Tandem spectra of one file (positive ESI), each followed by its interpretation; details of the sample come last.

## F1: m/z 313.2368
strong (>30%): 83.050 [C5H7O+] 91.055 [C7H7+] 111.081 [C7H11O+] 149.024 153.091 [C9H13O2+ (C9H20O2 lost)]
medium (5-30%): 81.034 [C5H5O+] 92.058 95.086 [C7H11+] 109.102 [C8H13+] 175.112
Interpretation: C18H33O4+; most likely C18H32O4 as [M+H]+. No structure assigned. Estimated probability 0.81. RT = 952 s

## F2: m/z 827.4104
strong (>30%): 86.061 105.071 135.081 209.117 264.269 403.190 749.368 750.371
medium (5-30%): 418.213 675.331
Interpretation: Mass differences fit C6H6 to 749.368. Small ions: 105.071 C8H9+, 86.061 C4H8NO+. RT = 952 s

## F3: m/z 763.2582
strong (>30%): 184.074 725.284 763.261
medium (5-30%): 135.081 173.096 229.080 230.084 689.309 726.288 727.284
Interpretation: Mass differences fit HCl to 727.284. RT = 956 s

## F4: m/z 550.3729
strong (>30%): 335.237 353.247 357.279 [C24H37O2+ (C7H15NO5 lost)] 409.310 [C28H41O2+ (C3H11NO5 lost)] 411.325 [C28H43O2+ (C3H9NO5 lost)]
medium (5-30%): 105.071 [C8H9+] 143.071 336.240 354.251 427.321 [C28H43O3+ (C3H9NO4 lost)]
Interpretation: C31H52NO7+; most likely C31H48O7 as [M+NH4]+. No structure assigned. Estimated probability 0.72. RT = 956 s

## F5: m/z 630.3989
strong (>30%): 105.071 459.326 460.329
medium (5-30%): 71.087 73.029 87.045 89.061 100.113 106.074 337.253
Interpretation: Small ions: 105.071 C8H9+, 100.113 C6H14N+, 89.061 C4H9O2+, 87.045 C4H7O2+, 73.029 C3H5O2+, 71.087 C5H11+. Commonly read as 89.061 (polyethylene glycol unit), though other structures fit. RT = 958 s

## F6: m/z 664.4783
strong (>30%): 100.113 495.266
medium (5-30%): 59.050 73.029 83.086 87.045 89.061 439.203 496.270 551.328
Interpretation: Small ions: 100.113 C6H14N+, 89.061 C4H9O2+, 87.045 C4H7O2+, 83.086 C6H11+, 73.029 C3H5O2+, 59.050 C3H7O+. RT = 959 s

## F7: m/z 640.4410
strong (>30%): 57.071 [C4H9+] 71.087 [C5H11+] 89.061 105.071 [C8H9+] 337.253 [C24H33O+] 355.263 427.321 428.323
medium (5-30%): 85.102 [C6H13+] 445.332 [C28H45O4+ (C7H17NO5 lost)]
Interpretation: Best ion formula, uncertain: C35H62NO9+. Estimated probability 0.56. RT = 961 s

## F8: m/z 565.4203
strong (>30%): 132.102 [C6H14NO2+] 282.279 [C18H36NO+] 310.310 [C20H40NO+] 339.268 470.363 [C30H48NO3+ (C2H9NO3 lost)]
medium (5-30%): 76.040 [C2H6NO2+] 281.295 [C18H37N2+] 299.306 [C18H39N2O+] 321.258 471.366
Interpretation: C32H57N2O6+; most likely C32H53NO6 as [M+NH4]+. No structure assigned. Class: Steroids and steroid derivatives. Estimated probability 0.86. RT = 961 s

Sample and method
Species: Fusarium fujikuroi
Acquired on: Q Exactive
Treatment: unconditioned medium control
Material: culture extract
Medium: high-nitrogen ICI medium (60 mM NH4NO3)
Title: Fusarium
